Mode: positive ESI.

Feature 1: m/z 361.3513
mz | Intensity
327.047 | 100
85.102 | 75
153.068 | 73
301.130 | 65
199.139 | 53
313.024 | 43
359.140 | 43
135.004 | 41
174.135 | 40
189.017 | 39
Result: Fragments with one fitting formula: 85.102 C6H13+. RT = 969 s

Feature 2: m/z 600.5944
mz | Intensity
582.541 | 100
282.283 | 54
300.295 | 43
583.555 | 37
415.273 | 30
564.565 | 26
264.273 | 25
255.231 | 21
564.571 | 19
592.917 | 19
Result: Precursor loses 2 H2O to 564.571, 2 H2O to 564.565. RT = 979 s

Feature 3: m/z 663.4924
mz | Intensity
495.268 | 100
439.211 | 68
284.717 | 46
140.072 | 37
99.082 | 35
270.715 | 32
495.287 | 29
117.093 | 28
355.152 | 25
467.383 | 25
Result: Fragments with one fitting formula: 99.082 C6H11O+. RT = 985 s

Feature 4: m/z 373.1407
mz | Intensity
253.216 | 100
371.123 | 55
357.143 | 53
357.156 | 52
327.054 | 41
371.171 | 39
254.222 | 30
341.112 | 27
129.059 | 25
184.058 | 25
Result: Precursor loses CH4O to 341.112. RT = 986 s

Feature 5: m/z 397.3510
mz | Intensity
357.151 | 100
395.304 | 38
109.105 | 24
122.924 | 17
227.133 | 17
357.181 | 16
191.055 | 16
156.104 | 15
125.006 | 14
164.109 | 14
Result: Fragments with one fitting formula: 156.104 C8H14NO2+. RT = 1001 s

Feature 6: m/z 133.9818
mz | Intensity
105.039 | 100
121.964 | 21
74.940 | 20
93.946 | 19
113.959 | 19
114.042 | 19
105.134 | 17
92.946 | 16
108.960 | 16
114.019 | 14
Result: Unknown. RT = 1020 s

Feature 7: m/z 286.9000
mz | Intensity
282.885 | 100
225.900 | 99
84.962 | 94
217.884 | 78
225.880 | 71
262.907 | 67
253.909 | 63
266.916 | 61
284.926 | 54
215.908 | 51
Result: Unknown. RT = 1021 s

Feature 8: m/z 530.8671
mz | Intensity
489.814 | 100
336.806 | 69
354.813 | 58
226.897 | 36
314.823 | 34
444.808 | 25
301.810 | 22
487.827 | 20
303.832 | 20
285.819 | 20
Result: No annotation. RT = 1043 s

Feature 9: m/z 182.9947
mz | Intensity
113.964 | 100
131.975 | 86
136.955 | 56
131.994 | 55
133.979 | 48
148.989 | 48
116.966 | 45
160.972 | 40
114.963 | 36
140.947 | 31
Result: Precursor loses C3H6 to 140.947. RT = 1045 s
